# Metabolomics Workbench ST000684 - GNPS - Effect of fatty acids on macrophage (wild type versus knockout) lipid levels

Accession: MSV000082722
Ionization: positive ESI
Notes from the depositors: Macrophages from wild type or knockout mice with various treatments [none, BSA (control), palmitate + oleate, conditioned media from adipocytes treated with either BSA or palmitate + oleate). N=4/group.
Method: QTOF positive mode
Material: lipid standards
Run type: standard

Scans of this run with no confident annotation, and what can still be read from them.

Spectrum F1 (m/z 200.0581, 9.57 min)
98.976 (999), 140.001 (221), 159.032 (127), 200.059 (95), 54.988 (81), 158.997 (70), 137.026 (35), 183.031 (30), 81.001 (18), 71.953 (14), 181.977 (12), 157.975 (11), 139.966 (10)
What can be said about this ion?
Likely calcium adduct ion: CaC7H14NO3+.

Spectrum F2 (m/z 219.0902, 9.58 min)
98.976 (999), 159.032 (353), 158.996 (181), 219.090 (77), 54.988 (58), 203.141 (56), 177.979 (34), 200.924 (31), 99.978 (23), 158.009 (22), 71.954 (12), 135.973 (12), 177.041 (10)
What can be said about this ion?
Reads as metal adduct ion.

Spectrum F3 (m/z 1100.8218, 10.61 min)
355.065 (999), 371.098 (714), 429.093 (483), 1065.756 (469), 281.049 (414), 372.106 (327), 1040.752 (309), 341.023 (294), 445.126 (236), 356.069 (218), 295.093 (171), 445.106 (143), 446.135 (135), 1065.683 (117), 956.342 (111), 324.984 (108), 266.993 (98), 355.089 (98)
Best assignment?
Reads as siloxane background ion.

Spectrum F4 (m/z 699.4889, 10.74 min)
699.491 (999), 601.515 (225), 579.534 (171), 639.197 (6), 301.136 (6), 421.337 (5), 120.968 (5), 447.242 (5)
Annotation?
Neutral losses: H3PO4 to 601.515. Formula candidates: C39H73O6P2+ (94% of fragment height).

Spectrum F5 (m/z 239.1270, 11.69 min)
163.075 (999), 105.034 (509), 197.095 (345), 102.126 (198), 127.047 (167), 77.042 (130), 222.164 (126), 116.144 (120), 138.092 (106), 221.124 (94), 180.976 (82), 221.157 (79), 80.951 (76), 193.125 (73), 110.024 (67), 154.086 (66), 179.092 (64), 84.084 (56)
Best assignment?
Ion C13H19O4+, likely [M+H]+ of C13H18O4; structure open.
Candidates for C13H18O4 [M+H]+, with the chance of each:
  1-(2-hydroxypropoxy)propan-2-yl benzoate, CC(O)COCC(C)OC(=O)c1ccccc1 0.14
  something else 0.86
Assigned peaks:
  105.034 C7H5O+
  163.075 C10H11O2+ (loss of C3H8O2)

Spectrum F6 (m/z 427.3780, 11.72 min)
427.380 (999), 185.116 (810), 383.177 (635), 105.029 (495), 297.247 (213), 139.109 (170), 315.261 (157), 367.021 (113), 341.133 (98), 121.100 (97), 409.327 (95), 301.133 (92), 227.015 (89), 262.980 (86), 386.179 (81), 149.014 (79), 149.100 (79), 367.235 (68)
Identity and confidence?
Tentative composition C26H51O4+.
